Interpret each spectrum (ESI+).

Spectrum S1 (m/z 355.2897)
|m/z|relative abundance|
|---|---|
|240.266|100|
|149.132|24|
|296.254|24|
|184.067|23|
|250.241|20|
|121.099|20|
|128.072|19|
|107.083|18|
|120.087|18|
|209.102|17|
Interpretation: Low-mass fragments fit 149.132 C11H17+. No formula scored well. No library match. Observed at 6.7 min.

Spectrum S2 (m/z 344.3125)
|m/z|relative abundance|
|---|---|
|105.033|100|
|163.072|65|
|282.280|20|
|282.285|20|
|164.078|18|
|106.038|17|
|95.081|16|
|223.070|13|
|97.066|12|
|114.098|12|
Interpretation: Ion formula probably C20H42NO3+. This scan alone may not settle the call. Some main peaks are unassigned, so the spectrum may be mixed. Observed at 6.8 min.

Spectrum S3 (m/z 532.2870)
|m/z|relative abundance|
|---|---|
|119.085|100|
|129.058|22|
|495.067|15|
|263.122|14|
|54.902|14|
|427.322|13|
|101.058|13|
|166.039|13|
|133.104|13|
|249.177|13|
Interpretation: Low-mass fragments fit 119.085 C9H11+. No formula scored well. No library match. Observed at 6.3 min.

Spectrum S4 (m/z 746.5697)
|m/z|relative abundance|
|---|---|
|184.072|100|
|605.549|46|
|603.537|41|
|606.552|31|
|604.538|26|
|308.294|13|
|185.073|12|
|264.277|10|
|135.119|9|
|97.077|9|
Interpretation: Ion formula probably C41H81NO8P+. Likely class: Glycerophospholipids. Confidence 0.81. Observed at 10.1 min.
Peak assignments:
  606.552 C35H77NO4P+
  605.549 C39H73O4+
  604.538 C35H75NO4P+
  603.537 C39H71O4+
  308.294 C20H38NO+

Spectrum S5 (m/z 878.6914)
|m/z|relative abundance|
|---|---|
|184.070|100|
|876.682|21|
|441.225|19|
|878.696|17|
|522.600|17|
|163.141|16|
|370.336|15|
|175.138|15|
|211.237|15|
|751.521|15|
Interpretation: Ion formula probably C52H97NO7P+. This scan alone may not settle the call. Observed at 9.8 min.

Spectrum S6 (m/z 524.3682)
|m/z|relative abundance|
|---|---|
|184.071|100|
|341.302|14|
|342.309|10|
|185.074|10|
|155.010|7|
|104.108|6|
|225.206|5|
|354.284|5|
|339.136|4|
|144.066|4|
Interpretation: Ion formula C26H55NO7P+; adduct and structure open. This scan alone may not settle the call. Observed at 7.0 min.

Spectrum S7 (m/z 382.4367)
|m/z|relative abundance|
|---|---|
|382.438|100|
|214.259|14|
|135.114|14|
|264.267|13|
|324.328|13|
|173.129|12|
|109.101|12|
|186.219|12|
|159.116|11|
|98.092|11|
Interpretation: Ion formula probably C26H56N+. This scan alone may not settle the call. Some main peaks are unassigned, so the spectrum may be mixed. Observed at 9.0 min.

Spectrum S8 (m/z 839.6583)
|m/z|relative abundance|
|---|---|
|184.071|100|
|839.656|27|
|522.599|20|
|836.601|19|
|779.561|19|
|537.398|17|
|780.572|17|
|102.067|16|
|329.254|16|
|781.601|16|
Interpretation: Ion formula probably C48H92N2O7P+. Observed at 9.9 min.

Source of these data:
Study organism: Homo sapiens
Mass spectrometer: maXis
Dose: pH 7.5
Data set: WinCF pH Experiment Dec 2015
